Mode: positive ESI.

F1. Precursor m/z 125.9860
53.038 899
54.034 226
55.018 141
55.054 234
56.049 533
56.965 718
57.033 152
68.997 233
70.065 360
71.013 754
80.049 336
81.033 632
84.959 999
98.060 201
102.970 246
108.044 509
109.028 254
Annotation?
Unassigned. The spectrum may be mixed. Elutes at 498 s. Collision energy 35.

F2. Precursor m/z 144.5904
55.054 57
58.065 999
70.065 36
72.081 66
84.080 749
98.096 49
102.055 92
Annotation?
Unassigned. The spectrum may be mixed. Elutes at 503 s. Collision energy 35.

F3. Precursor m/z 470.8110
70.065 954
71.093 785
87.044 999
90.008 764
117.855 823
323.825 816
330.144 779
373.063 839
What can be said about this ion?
Reads as inorganic or metal-containing ion. This scan alone may not settle the call. The spectrum may be mixed. Elutes at 503 s. Collision energy 35.

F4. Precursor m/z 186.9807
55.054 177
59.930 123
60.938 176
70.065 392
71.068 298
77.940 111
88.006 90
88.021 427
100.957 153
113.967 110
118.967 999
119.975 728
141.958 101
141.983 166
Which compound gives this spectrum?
Reads as inorganic or metal-containing ion. The spectrum may be mixed. Elutes at 500 s. Collision energy 35.

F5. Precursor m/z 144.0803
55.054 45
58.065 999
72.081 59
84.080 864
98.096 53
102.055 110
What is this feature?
Ion formula probably C10H10N+. The spectrum may be mixed. Elutes at 503 s. Collision energy 35.

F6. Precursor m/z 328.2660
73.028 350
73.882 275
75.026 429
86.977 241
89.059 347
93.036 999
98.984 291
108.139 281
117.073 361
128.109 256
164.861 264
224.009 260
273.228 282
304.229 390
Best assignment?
Unknown. The spectrum may be mixed. Elutes at 503 s. Collision energy 35.

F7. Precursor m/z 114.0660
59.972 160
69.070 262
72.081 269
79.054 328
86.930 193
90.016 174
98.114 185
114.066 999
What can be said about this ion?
Ion formula probably C4H8N3O+. This scan alone may not settle the call. The spectrum may be mixed. Elutes at 501 s. Collision energy 35.

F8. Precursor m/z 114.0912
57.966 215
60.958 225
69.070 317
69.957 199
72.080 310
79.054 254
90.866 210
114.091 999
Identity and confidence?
C6H12NO+; most likely C6H11NO as [M+H]+. No structure assigned. Elutes at 499 s. Collision energy 35.
Ranked candidates for C6H11NO [M+H]+: Caprolactam, OC1=NCCCCC1 0.26; 2-methylcyclobutane-1-carboxamide, CC1CCC1C(N)=O 0.03; other 0.71

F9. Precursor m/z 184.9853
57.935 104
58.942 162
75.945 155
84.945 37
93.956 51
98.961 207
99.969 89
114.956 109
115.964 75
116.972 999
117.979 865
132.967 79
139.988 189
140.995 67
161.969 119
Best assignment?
Reads as inorganic or metal-containing ion. Elutes at 502 s. Collision energy 35.

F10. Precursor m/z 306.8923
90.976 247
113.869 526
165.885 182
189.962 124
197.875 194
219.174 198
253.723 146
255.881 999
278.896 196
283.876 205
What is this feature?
Reads as inorganic or metal-containing ion. Elutes at 499 s. Collision energy 35.

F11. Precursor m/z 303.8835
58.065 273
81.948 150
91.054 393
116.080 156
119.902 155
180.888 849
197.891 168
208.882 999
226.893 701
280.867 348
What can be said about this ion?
Reads as inorganic or metal-containing ion. Elutes at 500 s. Collision energy 35.

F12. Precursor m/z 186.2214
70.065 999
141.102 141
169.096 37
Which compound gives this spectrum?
Composition C12H28N+; not identified further. The spectrum may be mixed. Elutes at 499 s. Collision energy 35.

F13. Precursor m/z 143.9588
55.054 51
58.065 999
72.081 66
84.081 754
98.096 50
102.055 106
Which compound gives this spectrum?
No confident match or formula. The spectrum may be mixed. Elutes at 501 s. Collision energy 35.

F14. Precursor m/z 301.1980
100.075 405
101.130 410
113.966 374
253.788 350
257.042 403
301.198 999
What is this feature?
Composition C12H25N6O3+; not identified further. This scan alone may not settle the call. Much of the strong signal is not assigned to this ion. Elutes at 501 s. Collision energy 35.

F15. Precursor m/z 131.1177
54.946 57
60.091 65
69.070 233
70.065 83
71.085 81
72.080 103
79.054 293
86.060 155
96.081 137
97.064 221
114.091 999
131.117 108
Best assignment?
Tentatively epsilon-aminocaproamide, NCCCCCC(N)=O (C6H14N2O, [M+H]+). Elutes at 498 s. Collision energy 35.
Ranked candidates for C6H14N2O [M+H]+: epsilon-aminocaproamide, NCCCCCC(N)=O 0.55; other 0.45

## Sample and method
Mass spectrometer: Obitrap ID-X Tribrid
Study design: Human tibial bone from four body donors was sampled fresh and again after skeletonisation outdoors at several post-mortem intervals. Metabolomics and lipidomics were run to find markers that separate fresh from decomposed bone and estimate the post-mortem interval.
Run type: pooled QC
Method: HILIC, positive ESI, metabolomics
Sample metadata: material: Bone
Dataset: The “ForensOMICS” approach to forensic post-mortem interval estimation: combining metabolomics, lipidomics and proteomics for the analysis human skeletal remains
